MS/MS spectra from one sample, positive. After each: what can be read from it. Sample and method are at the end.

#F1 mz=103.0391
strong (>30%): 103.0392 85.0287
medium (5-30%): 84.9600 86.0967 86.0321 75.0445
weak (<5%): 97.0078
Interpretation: Neutral losses: H2O to 85.0287, CO to 75.0445. By mass alone: 85.0287 C4H5O2+, 75.0445 C3H7O2+. tR 4.3 min.

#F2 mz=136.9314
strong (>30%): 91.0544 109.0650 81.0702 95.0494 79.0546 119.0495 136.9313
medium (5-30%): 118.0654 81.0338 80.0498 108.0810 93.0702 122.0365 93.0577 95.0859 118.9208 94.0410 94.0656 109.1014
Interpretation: No annotation. tR 4.3 min.

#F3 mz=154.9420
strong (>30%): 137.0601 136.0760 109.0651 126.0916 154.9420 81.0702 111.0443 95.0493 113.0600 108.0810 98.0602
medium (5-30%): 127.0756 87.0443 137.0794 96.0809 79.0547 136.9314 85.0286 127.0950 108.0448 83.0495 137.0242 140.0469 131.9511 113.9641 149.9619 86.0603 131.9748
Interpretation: Neutral losses: H2O to 136.9314. tR 4.3 min.

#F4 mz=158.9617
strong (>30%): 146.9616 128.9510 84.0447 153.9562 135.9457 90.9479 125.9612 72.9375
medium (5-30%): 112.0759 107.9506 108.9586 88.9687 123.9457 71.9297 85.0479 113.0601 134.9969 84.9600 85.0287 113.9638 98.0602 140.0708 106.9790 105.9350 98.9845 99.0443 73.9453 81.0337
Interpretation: Reads as inorganic or metal-containing ion. (p = 0.80). tR 4.4 min.

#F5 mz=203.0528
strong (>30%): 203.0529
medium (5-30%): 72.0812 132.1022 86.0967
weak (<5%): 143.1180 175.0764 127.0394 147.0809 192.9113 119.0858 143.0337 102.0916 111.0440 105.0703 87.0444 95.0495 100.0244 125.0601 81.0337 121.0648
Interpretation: Not annotated. tR 4.5 min.

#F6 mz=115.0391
strong (>30%): 115.0391 [C5H7O3+ precursor] 87.0442 [C4H7O2+ (CO lost)]
medium (5-30%): 87.0078 [C3H3O3+ (C2H4 lost)] 97.0285 [C5H5O2+ (H2O lost)]
weak (<5%): 74.9379 92.9483 88.9685 73.0288 [C3H5O2+ (C2H2O lost)]
Interpretation: Likely formula C5H6O3 ([M+H]+, ion C5H7O3+). (p = 0.89). tR 4.7 min.
Structure candidates for C5H6O3 [M+H]+, most likely first: 0.10 2,3-dihydro-1,4-dioxepin-5-one, O=C1C=COCCO1; 0.03 2H-pyran-4,5-diol, OC1=CCOC=C1O; 0.87 other

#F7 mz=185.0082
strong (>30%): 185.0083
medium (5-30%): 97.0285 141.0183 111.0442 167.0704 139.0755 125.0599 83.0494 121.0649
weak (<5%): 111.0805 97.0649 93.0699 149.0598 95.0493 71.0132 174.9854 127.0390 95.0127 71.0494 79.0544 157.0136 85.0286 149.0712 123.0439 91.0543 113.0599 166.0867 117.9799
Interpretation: Likely Chelidonic acid, O=C(O)c1cc(=O)cc(C(=O)O)o1 (C7H4O6, [M+H]+). tR 4.8 min.

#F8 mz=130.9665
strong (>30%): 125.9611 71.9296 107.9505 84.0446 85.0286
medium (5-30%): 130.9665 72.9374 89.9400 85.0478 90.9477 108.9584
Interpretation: Reads as inorganic or metal-containing ion. (p = 0.80). tR 4.8 min.

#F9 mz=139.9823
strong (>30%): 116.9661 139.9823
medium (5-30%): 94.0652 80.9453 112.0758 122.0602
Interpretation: No annotation. tR 4.9 min.

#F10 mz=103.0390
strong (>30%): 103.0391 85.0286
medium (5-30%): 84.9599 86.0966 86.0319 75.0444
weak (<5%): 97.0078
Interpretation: Neutral losses: H2O to 85.0286, CO to 75.0444. By mass alone: 85.0286 C4H5O2+, 75.0444 C3H7O2+. tR 5.0 min.

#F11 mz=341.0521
strong (>30%): 115.0367 [C3H8NaO3+] 341.0520 [C9H18NaO10S+ precursor]
medium (5-30%): 230.9935 249.0044 [C6H10NaO7S+ (C3H8O3 lost)] 149.0211
weak (<5%): 212.9833
Interpretation: Likely O=S(=O)(O)CC1OC(OCC(O)CO)C(O)C(O)C1O or a close isomer (C9H18O10S, [M+Na]+). Likely class: Glycerolipids. (p = 0.71). tR 5.1 min.
Structure candidates for C9H18O10S [M+Na]+, most likely first: 0.71 O=S(=O)(O)CC1OC(OCC(O)CO)C(O)C(O)C1O; 0.13 O=S(=O)(O)CC1OC(OC(CO)CO)C(O)C(O)C1O; 0.16 other

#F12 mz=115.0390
strong (>30%): 115.0391 [C5H7O3+ precursor] 87.0442 [C4H7O2+ (CO lost)]
medium (5-30%): 87.0078 [C3H3O3+ (C2H4 lost)] 97.0285 [C5H5O2+ (H2O lost)]
weak (<5%): 92.9482 74.9378 88.9685 73.0287 [C3H5O2+ (C2H2O lost)]
Interpretation: Likely formula C5H6O3 ([M+H]+, ion C5H7O3+). (p = 0.89). tR 5.1 min.
Structure candidates for C5H6O3 [M+H]+, most likely first: 0.10 2,3-dihydro-1,4-dioxepin-5-one, O=C1C=COCCO1; 0.03 2H-pyran-4,5-diol, OC1=CCOC=C1O; 0.87 other

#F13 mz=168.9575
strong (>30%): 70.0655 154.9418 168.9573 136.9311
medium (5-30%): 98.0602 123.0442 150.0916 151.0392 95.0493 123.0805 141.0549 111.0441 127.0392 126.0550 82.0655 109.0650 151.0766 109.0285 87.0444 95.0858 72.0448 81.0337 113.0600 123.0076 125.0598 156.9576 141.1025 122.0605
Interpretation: Reads as metal adduct ion. This scan alone may not settle the call. (p = 0.82). tR 5.4 min.

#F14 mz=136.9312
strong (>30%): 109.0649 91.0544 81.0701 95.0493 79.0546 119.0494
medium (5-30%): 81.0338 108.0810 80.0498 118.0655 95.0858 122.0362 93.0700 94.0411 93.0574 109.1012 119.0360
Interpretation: Not annotated. tR 5.4 min.

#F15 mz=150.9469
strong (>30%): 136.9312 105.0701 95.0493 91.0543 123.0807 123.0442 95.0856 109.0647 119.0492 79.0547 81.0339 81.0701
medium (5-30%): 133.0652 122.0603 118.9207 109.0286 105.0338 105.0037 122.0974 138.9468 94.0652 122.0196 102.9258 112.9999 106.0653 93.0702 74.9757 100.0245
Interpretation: Neutral losses: CH4O to 118.9207. tR 5.4 min.

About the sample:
MS platform: Q Exactive
Preparation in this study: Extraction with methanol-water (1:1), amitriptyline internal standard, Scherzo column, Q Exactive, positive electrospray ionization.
Study design: Untargeted LC-MS profiling of tomato (Solanum lycopersicum) tissues, seedlings, soil and endophytic fungi (Ampelomyces, Penicillium). The design compares plant parts and seedling stages.
Run type: pooled QC
Method: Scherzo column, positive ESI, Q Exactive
Title: Tomato Endophyte Positive Mode
